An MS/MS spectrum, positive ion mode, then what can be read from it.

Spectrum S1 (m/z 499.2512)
tall (over 25%): 469.2416 [C23H34N4NaO5+], 499.2521 [precursor] | medium (5 to 25%): 86.0967 [C5H12N+], 412.2229 | short (up to 5%): 84.0446 [C4H6NO+], 110.0715 [C5H8N3+], 152.8883, 166.8389, 200.0536 [C6H11NNaO5+], 200.1505, 262.1544, 271.9188
Interpretation: Ion formula probably C24H36N4NaO6+. This ion alone may not settle the call. Confidence 0.74. RT 3.0 min.

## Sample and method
Organism or sample type: Zea mays, Bacillus subtilis
Instrument: Q-Exactive
Preparation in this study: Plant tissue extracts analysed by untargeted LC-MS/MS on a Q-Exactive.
Time: time point T2
Material: seed
Title: Corn Time Laps II
MassIVE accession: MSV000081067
